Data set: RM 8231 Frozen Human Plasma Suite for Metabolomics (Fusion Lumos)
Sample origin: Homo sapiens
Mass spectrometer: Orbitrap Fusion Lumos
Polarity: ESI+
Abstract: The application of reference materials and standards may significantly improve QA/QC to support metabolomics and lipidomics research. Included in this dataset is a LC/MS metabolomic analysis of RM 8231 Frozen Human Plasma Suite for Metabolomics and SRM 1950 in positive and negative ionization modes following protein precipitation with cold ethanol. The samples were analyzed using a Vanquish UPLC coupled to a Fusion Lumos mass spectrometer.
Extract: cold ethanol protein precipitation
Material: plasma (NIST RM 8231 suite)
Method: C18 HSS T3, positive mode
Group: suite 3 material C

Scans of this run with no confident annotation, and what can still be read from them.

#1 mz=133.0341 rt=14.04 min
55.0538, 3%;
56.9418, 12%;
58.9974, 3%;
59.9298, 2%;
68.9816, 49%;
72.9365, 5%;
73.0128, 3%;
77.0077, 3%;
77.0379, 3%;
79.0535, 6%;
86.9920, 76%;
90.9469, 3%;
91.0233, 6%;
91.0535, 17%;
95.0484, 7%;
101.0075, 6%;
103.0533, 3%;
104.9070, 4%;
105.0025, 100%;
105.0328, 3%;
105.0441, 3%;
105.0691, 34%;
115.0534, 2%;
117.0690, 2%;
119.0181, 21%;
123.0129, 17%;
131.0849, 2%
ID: Probably not a sample metabolite as such: magnesium adduct ion, MgC3H9O4+.

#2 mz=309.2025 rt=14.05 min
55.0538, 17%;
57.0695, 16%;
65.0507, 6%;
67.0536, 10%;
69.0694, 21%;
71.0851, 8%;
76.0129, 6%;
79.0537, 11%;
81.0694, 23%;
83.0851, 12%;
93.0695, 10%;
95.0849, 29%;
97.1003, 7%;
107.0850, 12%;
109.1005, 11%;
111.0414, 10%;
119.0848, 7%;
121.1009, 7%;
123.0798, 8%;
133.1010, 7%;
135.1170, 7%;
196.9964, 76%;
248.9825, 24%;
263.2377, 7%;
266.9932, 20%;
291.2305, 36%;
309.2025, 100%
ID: The ion is C16H30NaO4+. Class: Carboxylic acids and derivatives. A better scan would help confirm this.
Peak assignments: 309.2025: C16H30NaO4+ precursor | 133.1010: C10H13+ | 123.0798: C8H11O+ | 121.1009: C9H13+ | 119.0848: C9H11+ | 111.0414: C4H8NaO2+ | 109.1005: C8H13+ | 107.0850: C8H11+ | 97.1003: C7H13+ | 95.0849: C7H11+ | 93.0695: C7H9+ | 83.0851: C6H11+ | 81.0694: C6H9+ | 79.0537: C6H7+ | 71.0851: C5H11+ | 69.0694: C5H9+ | 67.0536: C5H7+ | 57.0695: C4H9+ | 55.0538: C4H7+

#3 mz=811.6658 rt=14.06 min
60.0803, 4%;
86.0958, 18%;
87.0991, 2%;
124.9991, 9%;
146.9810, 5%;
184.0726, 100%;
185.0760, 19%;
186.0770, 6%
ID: Probably SM 42:3;O2, C47H91N2O6P, as [M+H]+.
Peak assignments: 184.0726: C5H15NO4P+ | 124.9991: C2H6O4P+ | 86.0958: C5H12N+

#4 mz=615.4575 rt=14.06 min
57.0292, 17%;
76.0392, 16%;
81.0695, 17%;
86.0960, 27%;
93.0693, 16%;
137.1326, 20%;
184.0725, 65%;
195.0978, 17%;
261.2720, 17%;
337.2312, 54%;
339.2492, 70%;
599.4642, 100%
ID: Low-mass fragments fit 93.0693 C7H9+, 86.0960 C5H12N+, 81.0695 C6H9+, 76.0392 C2H6NO2+. Formula: undetermined. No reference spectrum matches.

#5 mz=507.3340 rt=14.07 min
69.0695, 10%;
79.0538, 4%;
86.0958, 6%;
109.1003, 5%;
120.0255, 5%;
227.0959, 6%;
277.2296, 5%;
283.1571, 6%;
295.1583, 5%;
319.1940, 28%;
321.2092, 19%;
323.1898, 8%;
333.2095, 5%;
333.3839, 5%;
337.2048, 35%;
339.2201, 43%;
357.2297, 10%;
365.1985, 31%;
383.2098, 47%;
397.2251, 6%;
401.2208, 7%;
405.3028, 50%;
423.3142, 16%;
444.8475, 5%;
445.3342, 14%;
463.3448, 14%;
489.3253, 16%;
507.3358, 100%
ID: Low-mass fragments fit 109.1003 C8H13+, 86.0958 C5H12N+, 79.0538 C6H7+, 69.0695 C5H9+. Ranked ion formulas (unconfirmed): C27H47N4O3S+, score 0.18. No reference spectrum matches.

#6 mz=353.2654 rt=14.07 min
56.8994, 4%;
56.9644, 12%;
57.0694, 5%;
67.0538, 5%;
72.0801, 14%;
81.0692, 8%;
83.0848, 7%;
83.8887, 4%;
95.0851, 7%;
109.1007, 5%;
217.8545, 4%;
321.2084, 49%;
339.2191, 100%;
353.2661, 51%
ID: Low-mass fragments fit 95.0851 C7H11+, 83.0848 C6H11+, 81.0692 C6H9+, 72.0801 C4H10N+, 67.0538 C5H7+, 57.0694 C4H9+. Formula: undetermined. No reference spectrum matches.

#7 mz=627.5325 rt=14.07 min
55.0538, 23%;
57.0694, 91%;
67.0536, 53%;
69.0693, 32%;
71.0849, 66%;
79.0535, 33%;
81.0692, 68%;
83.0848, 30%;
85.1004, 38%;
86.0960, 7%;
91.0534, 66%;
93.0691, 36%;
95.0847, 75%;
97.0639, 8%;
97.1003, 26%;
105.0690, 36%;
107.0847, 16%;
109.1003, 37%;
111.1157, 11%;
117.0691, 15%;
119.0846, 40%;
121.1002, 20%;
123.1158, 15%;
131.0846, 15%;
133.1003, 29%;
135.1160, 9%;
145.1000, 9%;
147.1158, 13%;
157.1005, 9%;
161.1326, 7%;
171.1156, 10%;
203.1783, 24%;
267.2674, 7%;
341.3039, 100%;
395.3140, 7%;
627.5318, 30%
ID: Best ion formula, uncertain: C39H72NaO4+. Another ion of the same compound would help confirm this.
Peak assignments: 627.5318: C39H72NaO4+ precursor | 395.3140: C24H43O4+ | 203.1783: C15H23+ | 171.1156: C13H15+ | 157.1005: C12H13+ | 147.1158: C11H15+ | 145.1000: C11H13+ | 135.1160: C10H15+ | 133.1003: C10H13+ | 131.0846: C10H11+ | 123.1158: C9H15+ | 121.1002: C9H13+ | 119.0846: C9H11+ | 117.0691: C9H9+ | 111.1157: C8H15+ | 109.1003: C8H13+ | 107.0847: C8H11+ | 105.0690: C8H9+ | 97.1003: C7H13+ | 97.0639: C6H9O+ | 95.0847: C7H11+ | 93.0691: C7H9+ | 91.0534: C7H7+ | 85.1004: C6H13+ | 83.0848: C6H11+ | 81.0692: C6H9+ | 79.0535: C6H7+ | 71.0849: C5H11+ | 69.0693: C5H9+ | 67.0536: C5H7+ | 57.0694: C4H9+ | 55.0538: C4H7+

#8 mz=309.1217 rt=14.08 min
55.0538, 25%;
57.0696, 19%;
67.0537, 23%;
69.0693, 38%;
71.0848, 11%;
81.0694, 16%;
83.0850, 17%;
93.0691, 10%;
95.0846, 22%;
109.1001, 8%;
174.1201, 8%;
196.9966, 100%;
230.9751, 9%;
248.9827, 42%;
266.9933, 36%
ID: Low-mass fragments fit 109.1001 C8H13+, 95.0846 C7H11+, 93.0691 C7H9+, 83.0850 C6H11+, 81.0694 C6H9+, 71.0848 C5H11+, 69.0693 C5H9+, 67.0537 C5H7+, 57.0696 C4H9+, 55.0538 C4H7+. Formula: undetermined. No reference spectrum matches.
